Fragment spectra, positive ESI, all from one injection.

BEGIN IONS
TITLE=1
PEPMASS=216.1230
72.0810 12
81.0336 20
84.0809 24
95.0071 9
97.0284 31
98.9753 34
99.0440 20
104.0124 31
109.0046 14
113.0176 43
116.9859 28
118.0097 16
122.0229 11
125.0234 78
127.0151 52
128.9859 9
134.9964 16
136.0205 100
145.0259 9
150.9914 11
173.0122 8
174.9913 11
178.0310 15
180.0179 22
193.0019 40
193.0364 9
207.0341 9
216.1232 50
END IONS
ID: Ion formula probably C10H18NO4+. Much of the strong signal is not assigned to this ion. It comes off at 1.6 min.

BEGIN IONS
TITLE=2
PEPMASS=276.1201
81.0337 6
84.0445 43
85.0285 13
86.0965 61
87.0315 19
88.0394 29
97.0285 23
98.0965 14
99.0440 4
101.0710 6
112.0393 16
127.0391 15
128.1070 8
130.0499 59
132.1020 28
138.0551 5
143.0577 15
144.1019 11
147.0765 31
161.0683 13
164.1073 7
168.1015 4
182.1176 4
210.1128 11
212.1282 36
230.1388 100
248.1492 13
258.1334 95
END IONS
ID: Ion formula probably C10H18N3O6+. Likely class: Carboxylic acids and derivatives. A better scan would help confirm this. It comes off at 1.6 min.
Annotated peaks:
  147.0765 C5H11N2O3+ (C5H7NO3 lost)
  144.1019 C7H14NO2+ (C3H4N2O4 lost)
  138.0551 C7H8NO2+ (C3H10N2O4 lost)
  132.1020 C6H14NO2+ (C4H4N2O4 lost)
  130.0499 C5H8NO3+ (C5H10N2O3 lost)
  128.1070 C7H14NO+ (C3H4N2O5 lost)
  127.0391 C6H7O3+ (C4H11N3O3 lost)
  112.0393 C5H6NO2+ (C5H12N2O4 lost)
  101.0710 C4H9N2O+ (C6H9NO5 lost)
  99.0440 C5H7O2+ (C5H11N3O4 lost)
  98.0965 C6H12N+ (C4H6N2O6 lost)
  97.0285 C5H5O2+ (C5H13N3O4 lost)
  88.0394 C3H6NO2+ (C7H12N2O4 lost)
  86.0965 C5H12N+ (C5H6N2O6 lost)
  85.0285 C4H5O2+ (C6H13N3O4 lost)
  84.0445 C4H6NO+ (C6H12N2O5 lost)
  81.0337 C5H5O+ (C5H13N3O5 lost)

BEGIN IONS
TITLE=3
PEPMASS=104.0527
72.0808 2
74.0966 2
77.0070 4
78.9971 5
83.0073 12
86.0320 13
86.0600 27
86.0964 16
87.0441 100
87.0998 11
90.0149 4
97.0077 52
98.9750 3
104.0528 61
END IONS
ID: Composition C4H10NS+; not identified further. May be an in-source fragment. Much of the strong signal is not assigned to this ion. It comes off at 1.6 min.

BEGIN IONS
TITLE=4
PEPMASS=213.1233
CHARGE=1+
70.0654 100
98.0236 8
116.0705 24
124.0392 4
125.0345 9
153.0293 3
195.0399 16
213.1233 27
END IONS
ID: [M+H]+ of C10H16N2O3; probably Pro-Pro, O=C(O)C1CCCN1C(=O)C1CCCN1 or a near isomer. Likely class: Carboxylic acids and derivatives. It comes off at 1.7 min.
Candidates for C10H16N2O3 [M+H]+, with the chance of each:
  Pro-Pro, O=C(O)C1CCCN1C(=O)C1CCCN1: 0.72
  none of these: 0.28
Annotated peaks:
  213.1233 precursor
  125.0345 C5H5N2O2+ (C5H12O lost)
  116.0705 C5H10NO2+ (C5H7NO lost)
  98.0236 C4H4NO2+ (C6H13NO lost)
  70.0654 C4H8N+ (C6H9NO3 lost)

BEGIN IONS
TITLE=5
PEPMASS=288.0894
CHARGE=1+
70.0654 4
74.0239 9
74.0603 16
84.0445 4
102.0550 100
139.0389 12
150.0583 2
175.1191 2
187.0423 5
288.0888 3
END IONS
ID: Ranked ion formulas (unconfirmed): C12H18NO5S+, score 0.82. Top candidate: [M+H]+ of C12H17NO5S. Assuming C12H18NO5S+: main product ions: 187.0423 C8H11O3S+, 139.0389 C7H7O3+, 102.0550 C4H8NO2+, 74.0603 C3H8NO+, 74.0239 C2H4NO2+, 70.0654 C4H8N+. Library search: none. It comes off at 1.7 min.

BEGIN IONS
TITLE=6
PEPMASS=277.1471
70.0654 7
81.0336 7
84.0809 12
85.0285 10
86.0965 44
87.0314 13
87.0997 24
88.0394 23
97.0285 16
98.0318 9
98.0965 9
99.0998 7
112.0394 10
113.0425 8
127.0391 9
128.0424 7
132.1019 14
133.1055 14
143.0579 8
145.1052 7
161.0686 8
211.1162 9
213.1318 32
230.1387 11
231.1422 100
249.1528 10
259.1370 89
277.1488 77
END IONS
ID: Ion formula probably C12H22NO6+. What was isolated is the M+1 isotope of that ion. It comes off at 1.8 min.

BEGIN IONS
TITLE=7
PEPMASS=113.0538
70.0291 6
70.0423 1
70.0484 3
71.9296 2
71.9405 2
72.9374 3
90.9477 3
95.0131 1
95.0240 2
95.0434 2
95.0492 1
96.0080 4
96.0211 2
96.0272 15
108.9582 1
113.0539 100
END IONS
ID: Composition C4H6N3O+; not identified further. What was isolated is the M+1 isotope of that ion. It comes off at 1.8 min.

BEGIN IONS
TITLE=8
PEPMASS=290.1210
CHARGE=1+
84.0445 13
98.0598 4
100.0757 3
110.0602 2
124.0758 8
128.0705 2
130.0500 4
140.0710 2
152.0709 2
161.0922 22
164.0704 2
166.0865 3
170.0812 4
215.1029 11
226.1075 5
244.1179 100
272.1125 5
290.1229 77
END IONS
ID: Fragments with one fitting formula: 161.0922 C6H13N2O3+, 124.0758 C7H10NO+, 84.0445 C4H6NO+. No confident formula. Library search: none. It comes off at 2.1 min.

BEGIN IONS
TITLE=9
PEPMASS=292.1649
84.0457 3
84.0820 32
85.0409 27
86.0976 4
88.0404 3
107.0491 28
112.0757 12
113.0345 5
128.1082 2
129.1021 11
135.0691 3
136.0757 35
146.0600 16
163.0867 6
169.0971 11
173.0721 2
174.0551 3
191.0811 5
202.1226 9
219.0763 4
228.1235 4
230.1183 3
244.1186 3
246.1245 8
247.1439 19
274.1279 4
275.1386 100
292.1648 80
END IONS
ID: C15H22N3O3+; most likely C15H21N3O3 as [M+H]+. No structure assigned. Likely class: Carboxylic acids and derivatives. It comes off at 2.3 min.
Annotated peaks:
  292.1648 precursor
  275.1386 C15H19N2O3+ (NH3 lost)
  247.1439 C14H19N2O2+ (CH3NO lost)
  246.1245 C13H16N3O2+ (C2H6O lost)
  202.1226 C13H16NO+ (C2H6N2O2 lost)
  191.0811 C10H11N2O2+ (C5H11NO lost)
  169.0971 C8H13N2O2+ (C7H9NO lost)
  163.0867 C9H11N2O+ (C6H11NO2 lost)
  146.0600 C9H8NO+ (C6H14N2O2 lost)
  136.0757 C8H10NO+ (C7H12N2O2 lost)
  129.1021 C6H13N2O+ (C9H9NO2 lost)
  113.0345 C4H5N2O2+ (C11H17NO lost)
  112.0757 C6H10NO+ (C9H12N2O2 lost)
  107.0491 C7H7O+ (C8H15N3O2 lost)

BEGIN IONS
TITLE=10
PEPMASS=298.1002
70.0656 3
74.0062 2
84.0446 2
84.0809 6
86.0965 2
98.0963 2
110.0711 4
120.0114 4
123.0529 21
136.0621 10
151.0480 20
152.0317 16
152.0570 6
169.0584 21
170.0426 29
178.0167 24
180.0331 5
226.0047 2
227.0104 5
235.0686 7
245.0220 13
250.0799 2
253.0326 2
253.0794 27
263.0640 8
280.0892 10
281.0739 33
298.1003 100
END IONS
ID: Precursor loses NH3 to 281.0739, H2O to 280.0892, CH3NO to 253.0794, C5H7NO3 to 169.0584. Fragments with one fitting formula: 110.0711 C5H8N3+, 98.0963 C6H12N+, 86.0965 C5H12N+, 84.0809 C5H10N+, 84.0446 C4H6NO+, 70.0656 C4H8N+. Commonly read as 84.0809 (lysine or pipecolate immonium), though other structures fit. Ranked ion formulas (unconfirmed): C10H17N3NaO6+, score 0.24. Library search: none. It comes off at 2.6 min.

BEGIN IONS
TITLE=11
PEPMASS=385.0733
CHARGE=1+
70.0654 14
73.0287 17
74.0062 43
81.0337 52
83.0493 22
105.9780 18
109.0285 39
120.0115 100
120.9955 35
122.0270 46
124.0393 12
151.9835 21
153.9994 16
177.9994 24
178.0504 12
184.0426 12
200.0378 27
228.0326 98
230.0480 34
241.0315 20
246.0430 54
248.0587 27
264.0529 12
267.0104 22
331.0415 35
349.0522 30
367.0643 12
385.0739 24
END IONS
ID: Precursor loses 2 H2O to 349.0522, 3 H2O to 331.0415. Ranked ion formulas (unconfirmed): C12H21N2O8S2+, score 0.81. Top candidate: [M+H]+ of C12H20N2O8S2. Assuming C12H21N2O8S2+: peaks explained: 367.0643 C12H19N2O7S2+, 349.0522 C12H17N2O6S2+, 331.0415 C12H15N2O5S2+, 267.0104 C7H11N2O5S2+, 264.0529 C9H14NO6S+, 248.0587 C9H14NO5S+, 246.0430 C9H12NO5S+, 241.0315 C6H13N2O4S2+, 230.0480 C9H12NO4S+, 228.0326 C9H10NO4S+, 200.0378 C8H10NO3S+, 184.0426 C8H10NO2S+, 178.0504 C9H8NO3+, 177.9994 C5H8NO2S2+, 153.9994 C3H8NO2S2+, 124.0393 C6H6NO2+, 122.0270 C3H8NO2S+, 120.9955 C3H5O3S+, 120.0115 C3H6NO2S+, 109.0285 C6H5O2+, 83.0493 C5H7O+, 81.0337 C5H5O+, 74.0062 C2H4NS+, 73.0287 C3H5O2+, 70.0654 C4H8N+. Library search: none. It comes off at 2.6 min.

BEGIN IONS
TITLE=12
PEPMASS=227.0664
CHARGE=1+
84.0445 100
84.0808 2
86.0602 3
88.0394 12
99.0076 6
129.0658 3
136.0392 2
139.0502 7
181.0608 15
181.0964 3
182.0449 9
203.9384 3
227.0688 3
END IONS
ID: [M+H-H2O]+ of C9H12N2O6; a weak lead is PyroGlu-Asp, O=C(O)CC(NC(=O)C1CCC(=O)N1)C(=O)O or something close to it. It comes off at 2.6 min.
Candidates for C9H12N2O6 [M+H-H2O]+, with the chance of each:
  PyroGlu-Asp, O=C(O)CC(NC(=O)C1CCC(=O)N1)C(=O)O: 0.39
  none of these: 0.61
Annotated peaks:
  227.0688 precursor
  182.0449 C8H8NO4+ (CH3NO lost)
  181.0608 C8H9N2O3+ (CH2O2 lost)
  139.0502 C6H7N2O2+ (C3H4O3 lost)
  99.0076 C4H3O3+ (C5H8N2O2 lost)
  88.0394 C3H6NO2+ (C6H5NO3 lost)
  84.0445 C4H6NO+ (C5H5NO4 lost)

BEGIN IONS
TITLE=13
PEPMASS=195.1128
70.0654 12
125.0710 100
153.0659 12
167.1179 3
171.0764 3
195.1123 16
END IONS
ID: C10H15N2O2+; most likely C10H14N2O2 as [M+H]+. No structure assigned. It comes off at 2.7 min.
Candidates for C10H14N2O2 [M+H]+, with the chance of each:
  O=C1C2CCCN2C(=O)C2CCCN12: 0.47
  C=CCC1NC(=O)C2CCCN2C1=O: 0.15
  3,6-bis(prop-2-enyl)piperazine-2,5-dione, C=CCC1NC(=O)C(CC=C)NC1=O: 0.06
  none of these: 0.32
Annotated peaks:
  195.1123 precursor
  153.0659 C7H9N2O2+ (C3H6 lost)
  125.0710 C6H9N2O+ (C4H6O lost)
  70.0654 C4H8N+ (C6H7NO2 lost)

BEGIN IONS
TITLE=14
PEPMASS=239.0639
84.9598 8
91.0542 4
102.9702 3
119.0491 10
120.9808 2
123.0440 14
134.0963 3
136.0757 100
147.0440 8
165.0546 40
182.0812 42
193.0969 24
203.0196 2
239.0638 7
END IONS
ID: Composition C8H12N2NaO5+; not identified further. Another ion of the same compound would help confirm this. Much of the strong signal is not assigned to this ion. It comes off at 2.7 min.

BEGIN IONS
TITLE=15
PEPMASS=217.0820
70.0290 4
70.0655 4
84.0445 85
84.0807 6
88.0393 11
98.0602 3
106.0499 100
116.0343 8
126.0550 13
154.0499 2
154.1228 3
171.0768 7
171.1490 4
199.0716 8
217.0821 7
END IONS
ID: [M+H]+ of C8H12N2O5; a weak lead is O=C1CCC(C(=O)NC(CO)C(=O)O)N1 or something close to it. Likely class: Carboxylic acids and derivatives. It comes off at 2.8 min.
Candidates, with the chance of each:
  O=C1CCC(C(=O)NC(CO)C(=O)O)N1 as [M+H]+: 0.55
  H-glu-ser-oh, NC(CCC(=O)O)C(=O)NC(CO)C(=O)O as [M+H-H2O]+: 0.09
  none of these: 0.36
Annotated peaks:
  217.0821 precursor
  199.0716 C8H11N2O4+ (H2O lost)
  171.0768 C7H11N2O3+ (CH2O2 lost)
  126.0550 C6H8NO2+ (C2H5NO3 lost)
  116.0343 C4H6NO3+ (C4H7NO2 lost)
  106.0499 C3H8NO3+ (C5H5NO2 lost)
  88.0393 C3H6NO2+ (C5H7NO3 lost)
  84.0807 C5H10N+ (C3H3NO5 lost)
  84.0445 C4H6NO+ (C4H7NO4 lost)

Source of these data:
Organism or sample type: Ampelomyces
MS platform: Q Exactive
Study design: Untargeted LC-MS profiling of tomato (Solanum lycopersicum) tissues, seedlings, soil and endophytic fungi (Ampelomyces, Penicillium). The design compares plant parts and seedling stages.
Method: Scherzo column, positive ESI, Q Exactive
Extract: methanol-water (1:1)
Material: fungal Filtrate
Dataset: Tomato Endophyte Positive Mode
